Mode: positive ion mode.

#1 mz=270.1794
intense (over 50%)	114.066 [C4H8N3O+]
moderate (15 to 50%)	125.060 [C7H9O2+] 125.096 130.050 [C5H8NO3+]
faint (up to 15%)	84.045 [C4H6NO+] 147.076 [C5H11N2O3+] 209.118 [C12H17O3+ (loss of CH7N3)] 251.128 252.171 [C13H22N3O2+ (loss of H2O)] 270.182 [C13H24N3O3+ precursor]
Annotation: Likely formula C13H23N3O3 ([M+H]+, ion C13H24N3O3+). Retention time: 162 s.

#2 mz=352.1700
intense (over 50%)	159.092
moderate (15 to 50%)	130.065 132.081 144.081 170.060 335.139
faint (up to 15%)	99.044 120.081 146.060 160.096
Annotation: By mass alone: 159.092 C10H11N2+, 144.081 C10H10N+, 132.081 C9H10N+, 130.065 C9H8N+, 120.081 C8H10N+. Possible markers: 159.092 (tryptophan immonium), 130.065 (indole methylene). Retention time: 163 s.

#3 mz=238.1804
intense (over 50%)	238.180 [C14H24NO2+ precursor]
moderate (15 to 50%)	192.175 [C13H22N+ (loss of CH2O2)]
faint (up to 15%)	86.097 [C5H12N+] 93.070 [C7H9+] 107.086 [C8H11+] 108.081 [C7H10N+] 109.065 [C7H9O+] 109.101 [C8H13+] 135.117 [C10H15+] 175.028
Annotation: Ion formula probably C14H24NO2+. Retention time: 164 s.

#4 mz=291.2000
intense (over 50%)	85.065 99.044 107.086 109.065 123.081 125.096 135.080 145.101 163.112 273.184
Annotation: Unknown. Retention time: 170 s.

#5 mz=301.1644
intense (over 50%)	111.044 [C6H7O2+] 153.128 [C10H17O+] 163.112 [C11H15O+] 181.122 [C11H17O2+] 191.107 [C12H15O2+] 227.128 [C12H19O4+ (loss of C3H6O2)]
moderate (15 to 50%)	95.049 [C6H7O+] 111.081 [C7H11O+] 135.117 [C10H15+] 301.163 [C15H25O6+ precursor]
Annotation: Ion formula probably C15H25O6+. Retention time: 171 s.

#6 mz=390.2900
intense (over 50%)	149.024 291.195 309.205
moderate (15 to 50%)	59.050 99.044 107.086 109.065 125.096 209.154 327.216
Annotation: By mass alone: 107.086 C8H11+, 59.050 C3H7O+. Retention time: 175 s.

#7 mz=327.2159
intense (over 50%)	59.050 [C3H7O+]
moderate (15 to 50%)	71.050 [C4H7O+] 93.070 [C7H9+] 99.044 [C5H7O2+] 107.086 [C8H11+] 109.065 [C7H9O+] 125.096 143.107 [C8H15O2+]
faint (up to 15%)	95.049 [C6H7O+] 123.080
Annotation: Likely formula C18H30O5 ([M+H]+, ion C18H31O5+). Retention time: 178 s.

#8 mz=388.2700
intense (over 50%)	86.097 [C5H12N+] 160.133 [C8H18NO2+] 167.070 [C9H11O3+]
moderate (15 to 50%)	99.044 [C5H7O2+] 125.096 175.076 [C11H11O2+] 183.100 201.124 307.189 [C18H27O4+ (loss of C2H11NO2)] 325.200 [C18H29O5+ (loss of C2H9NO)]
Annotation: Likely formula C20H37NO6 ([M+H]+, ion C20H38NO6+). A better scan would help confirm this. Retention time: 180 s.

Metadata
Source: Homo sapiens
Instrument: Q Exactive
Method: C18 positive ESI, Q Exactive
Material: vagina
Clinical group: healthy
Extract: ethanol-water (9:1)
Dataset: Amerindians UrbanizationGradient
Tags: feces, urine, skin, urban
